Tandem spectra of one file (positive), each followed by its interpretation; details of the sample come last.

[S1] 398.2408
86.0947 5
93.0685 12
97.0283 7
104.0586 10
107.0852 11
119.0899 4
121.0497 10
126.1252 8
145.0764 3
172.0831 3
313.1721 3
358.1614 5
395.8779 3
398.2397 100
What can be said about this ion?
Likely formula C21H33N3O3 ([M+Na]+, ion C21H33N3NaO3+). Class: Benzene and substituted derivatives. This ion alone may not settle the call. (p = 0.72). Retention time: 2.7 min.
Peak assignments: 398.2397: precursor | 172.0831: C8H11N3Na+ | 145.0764: C9H9N2+ | 107.0852: C8H11+ | 97.0283: C5H5O2+

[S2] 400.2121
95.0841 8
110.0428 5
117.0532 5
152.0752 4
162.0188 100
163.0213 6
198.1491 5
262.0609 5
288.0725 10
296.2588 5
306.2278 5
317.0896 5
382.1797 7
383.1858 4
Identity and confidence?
Tentative formulas, best first: C20H34NO5S+, score 0.16. Retention time: 2.3 min.

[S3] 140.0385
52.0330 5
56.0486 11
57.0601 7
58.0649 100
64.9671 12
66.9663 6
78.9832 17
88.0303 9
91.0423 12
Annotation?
Likely formula C3H9NO3S ([M+H]+, ion C3H10NO3S+). A better scan would help confirm this. (p = 0.74). Retention time: 2.2 min.
Possible structures for C3H9NO3S [M+H]+ (probability): 0.29 N-Methyltaurine, CNCCS(=O)(=O)O | 0.19 Homotaurine, NCCCS(=O)(=O)O | 0.52 not listed
Peak assignments: 78.9832: CH3O2S+ (loss of C2H7NO) | 58.0649: C3H8N+ (loss of H2O3S) | 56.0486: C3H6N+ (loss of H4O3S)

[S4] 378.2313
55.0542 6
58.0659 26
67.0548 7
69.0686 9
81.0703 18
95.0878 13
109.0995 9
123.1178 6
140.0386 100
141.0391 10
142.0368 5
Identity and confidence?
By mass alone: 123.1178 C9H15+, 81.0703 C6H9+, 69.0686 C5H9+, 67.0548 C5H7+, 58.0659 C3H8N+, 55.0542 C4H7+. Retention time: 2.3 min.

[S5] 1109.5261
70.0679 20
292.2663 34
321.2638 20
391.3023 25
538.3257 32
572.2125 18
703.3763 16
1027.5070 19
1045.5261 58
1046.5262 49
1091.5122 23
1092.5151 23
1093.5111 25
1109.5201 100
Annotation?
Losses from the precursor: H2O to 1091.5122. Retention time: 2.6 min.

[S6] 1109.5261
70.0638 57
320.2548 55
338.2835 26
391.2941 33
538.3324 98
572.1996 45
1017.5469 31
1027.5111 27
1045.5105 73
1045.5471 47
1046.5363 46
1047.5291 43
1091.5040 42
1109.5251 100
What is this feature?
Losses from the precursor: CH2O2 + H2O to 1045.5105. By mass alone: 70.0638 C4H8N+. Commonly read as 70.0638 (proline immonium), though other structures fit. Retention time: 2.6 min.

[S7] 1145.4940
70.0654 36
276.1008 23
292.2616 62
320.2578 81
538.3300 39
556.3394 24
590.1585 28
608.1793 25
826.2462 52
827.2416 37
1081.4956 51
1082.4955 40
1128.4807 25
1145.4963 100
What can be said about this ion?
By mass alone: 70.0654 C4H8N+. Commonly read as 70.0654 (proline immonium), though other structures fit. Retention time: 2.3 min.

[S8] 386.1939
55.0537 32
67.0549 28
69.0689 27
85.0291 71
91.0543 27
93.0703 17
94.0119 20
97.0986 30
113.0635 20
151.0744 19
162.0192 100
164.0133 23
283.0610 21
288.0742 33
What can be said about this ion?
By mass alone: 93.0703 C7H9+, 91.0543 C7H7+, 85.0291 C4H5O2+, 69.0689 C5H9+, 67.0549 C5H7+, 55.0537 C4H7+. Commonly read as 91.0543 (benzyl or tropylium), though other structures fit. Retention time: 2.1 min.

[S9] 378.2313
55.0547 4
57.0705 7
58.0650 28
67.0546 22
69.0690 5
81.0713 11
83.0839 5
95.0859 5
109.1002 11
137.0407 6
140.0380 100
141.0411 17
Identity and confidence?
By mass alone: 95.0859 C7H11+, 69.0690 C5H9+, 67.0546 C5H7+, 58.0650 C3H8N+, 57.0705 C4H9+. Tentative formulas, best first: C18H36NO5S+, score 0.14. Retention time: 2.2 min.

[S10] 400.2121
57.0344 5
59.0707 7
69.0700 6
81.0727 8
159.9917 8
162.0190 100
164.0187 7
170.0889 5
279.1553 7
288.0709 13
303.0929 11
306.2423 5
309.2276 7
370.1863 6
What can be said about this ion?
By mass alone: 69.0700 C5H9+, 57.0344 C3H5O+. Retention time: 2.3 min.

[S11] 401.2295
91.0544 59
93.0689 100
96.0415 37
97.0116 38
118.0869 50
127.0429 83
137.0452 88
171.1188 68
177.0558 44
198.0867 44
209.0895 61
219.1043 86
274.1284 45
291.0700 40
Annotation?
By mass alone: 118.0869 C5H12NO2+, 91.0544 C7H7+. Commonly read as 91.0544 (benzyl or tropylium), though other structures fit. Retention time: 2.4 min.

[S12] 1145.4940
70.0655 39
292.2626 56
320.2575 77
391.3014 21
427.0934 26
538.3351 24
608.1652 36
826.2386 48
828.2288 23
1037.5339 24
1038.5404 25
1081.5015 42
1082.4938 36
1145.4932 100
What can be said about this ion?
By mass alone: 70.0655 C4H8N+. Commonly read as 70.0655 (proline immonium), though other structures fit. Retention time: 2.3 min.

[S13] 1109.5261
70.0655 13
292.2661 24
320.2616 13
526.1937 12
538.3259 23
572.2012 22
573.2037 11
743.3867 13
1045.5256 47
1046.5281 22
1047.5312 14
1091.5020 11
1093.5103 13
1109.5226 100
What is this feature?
By mass alone: 70.0655 C4H8N+. Commonly read as 70.0655 (proline immonium), though other structures fit. Retention time: 2.5 min.

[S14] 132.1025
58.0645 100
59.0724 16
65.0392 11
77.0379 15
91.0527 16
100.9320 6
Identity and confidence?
Likely formula C6H13NO2 ([M+H]+, ion C6H14NO2+). (p = 0.86). Retention time: 2.5 min.
Peak assignments: 65.0392: C5H5+ (loss of CH9NO2) | 58.0645: C3H8N+ (loss of C3H6O2)

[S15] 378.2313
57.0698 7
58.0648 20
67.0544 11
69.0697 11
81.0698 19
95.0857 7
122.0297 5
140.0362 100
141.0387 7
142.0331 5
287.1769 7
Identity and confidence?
By mass alone: 95.0857 C7H11+, 81.0698 C6H9+, 69.0697 C5H9+, 67.0544 C5H7+, 58.0648 C3H8N+, 57.0698 C4H9+. Retention time: 2.3 min.

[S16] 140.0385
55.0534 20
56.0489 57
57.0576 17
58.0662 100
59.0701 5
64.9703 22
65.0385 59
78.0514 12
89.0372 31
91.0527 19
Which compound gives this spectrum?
By mass alone: 65.0385 C5H5+, 58.0662 C3H8N+. Retention time: 2.3 min.

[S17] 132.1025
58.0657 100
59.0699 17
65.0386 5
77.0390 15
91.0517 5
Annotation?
Likely formula C6H13NO2 ([M+H]+, ion C6H14NO2+). A better scan would help confirm this. (p = 0.76). Retention time: 2.7 min.
Peak assignments: 65.0386: C5H5+ (loss of CH9NO2) | 58.0657: C3H8N+ (loss of C3H6O2)

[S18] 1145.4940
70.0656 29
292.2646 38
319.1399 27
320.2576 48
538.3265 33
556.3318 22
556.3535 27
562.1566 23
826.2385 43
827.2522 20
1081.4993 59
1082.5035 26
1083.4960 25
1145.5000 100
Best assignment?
By mass alone: 70.0656 C4H8N+. Commonly read as 70.0656 (proline immonium), though other structures fit. Retention time: 2.3 min.

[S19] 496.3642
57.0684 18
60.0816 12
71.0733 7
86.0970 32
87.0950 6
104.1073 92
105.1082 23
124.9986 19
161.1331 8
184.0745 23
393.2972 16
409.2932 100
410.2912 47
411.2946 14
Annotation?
By mass alone: 161.1331 C12H17+, 104.1073 C5H14NO+, 86.0970 C5H12N+, 60.0816 C3H10N+, 57.0684 C4H9+. Commonly read as 104.1073 (choline), though other structures fit. Retention time: 2.6 min.

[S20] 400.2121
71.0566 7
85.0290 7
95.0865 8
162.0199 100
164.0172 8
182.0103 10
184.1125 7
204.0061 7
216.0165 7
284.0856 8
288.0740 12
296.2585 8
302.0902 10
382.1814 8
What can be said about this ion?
By mass alone: 95.0865 C7H11+, 85.0290 C4H5O2+. Tentative formulas, best first: C20H34NO5S+, score 0.19. Retention time: 2.3 min.

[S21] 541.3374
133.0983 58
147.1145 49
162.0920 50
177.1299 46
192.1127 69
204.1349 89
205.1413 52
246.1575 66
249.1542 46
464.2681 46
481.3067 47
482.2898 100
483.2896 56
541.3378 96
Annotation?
Unassigned. Retention time: 2.5 min.

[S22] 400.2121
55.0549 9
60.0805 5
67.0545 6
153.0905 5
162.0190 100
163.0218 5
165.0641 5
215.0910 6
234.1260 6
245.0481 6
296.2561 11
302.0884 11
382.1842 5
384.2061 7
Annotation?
By mass alone: 67.0545 C5H7+, 60.0805 C3H10N+, 55.0549 C4H7+. Tentative formulas, best first: C20H34NO5S+, score 0.18. Retention time: 2.2 min.

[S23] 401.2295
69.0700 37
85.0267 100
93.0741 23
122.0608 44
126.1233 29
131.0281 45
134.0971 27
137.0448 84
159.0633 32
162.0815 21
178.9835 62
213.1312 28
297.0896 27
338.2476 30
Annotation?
By mass alone: 134.0971 C9H12N+, 122.0608 C7H8NO+, 69.0700 C5H9+. Retention time: 2.4 min.

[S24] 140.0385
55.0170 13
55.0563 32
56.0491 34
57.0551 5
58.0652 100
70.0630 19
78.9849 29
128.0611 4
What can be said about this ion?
Ion formula probably C3H10NO3S+. A better scan would help confirm this. (p = 0.59). Retention time: 2.2 min.
Possible structures for C3H9NO3S [M+H]+ (probability): 0.17 N-Methyltaurine, CNCCS(=O)(=O)O | 0.03 Homotaurine, NCCCS(=O)(=O)O | 0.80 not listed
Peak assignments: 78.9849: CH3O2S+ (loss of C2H7NO) | 58.0652: C3H8N+ (loss of H2O3S) | 56.0491: C3H6N+ (loss of H4O3S) | 55.0170: C3H3O+ (loss of H7NO2S)

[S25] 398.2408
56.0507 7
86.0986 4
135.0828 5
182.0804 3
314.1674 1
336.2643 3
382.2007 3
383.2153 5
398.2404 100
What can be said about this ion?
Ion formula probably C21H33N3NaO3+. This ion alone may not settle the call. Retention time: 2.7 min.

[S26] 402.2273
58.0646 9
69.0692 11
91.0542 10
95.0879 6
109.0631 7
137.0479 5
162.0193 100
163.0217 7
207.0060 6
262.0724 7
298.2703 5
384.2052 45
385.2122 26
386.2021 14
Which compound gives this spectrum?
By mass alone: 91.0542 C7H7+, 69.0692 C5H9+, 58.0646 C3H8N+. Retention time: 2.2 min.

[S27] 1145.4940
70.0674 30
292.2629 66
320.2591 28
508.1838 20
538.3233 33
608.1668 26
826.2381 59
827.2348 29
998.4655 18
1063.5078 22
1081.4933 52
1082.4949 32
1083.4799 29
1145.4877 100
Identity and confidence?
Unassigned. Retention time: 2.3 min.

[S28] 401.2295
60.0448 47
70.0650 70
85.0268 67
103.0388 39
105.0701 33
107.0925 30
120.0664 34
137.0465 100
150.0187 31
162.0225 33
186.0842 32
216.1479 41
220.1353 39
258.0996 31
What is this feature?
By mass alone: 105.0701 C8H9+, 103.0388 C4H7O3+, 70.0650 C4H8N+, 60.0448 C2H6NO+. Commonly read as 70.0650 (proline immonium), though other structures fit. Retention time: 2.4 min.

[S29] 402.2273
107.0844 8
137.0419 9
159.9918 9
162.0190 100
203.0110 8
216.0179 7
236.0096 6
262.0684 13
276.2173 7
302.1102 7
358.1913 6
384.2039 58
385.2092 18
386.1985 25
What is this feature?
No annotation. Retention time: 2.2 min.

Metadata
Organism listed for the study: Marine sponges, algae and tunicates
Study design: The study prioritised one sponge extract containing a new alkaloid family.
Sample: method: UPLC-QTOF MS/MS, Agilent 6545; material: marine sponge n-BuOH extract; extract: n-BuOH partition of EtOH extract
Study: Marine Specimens Lab
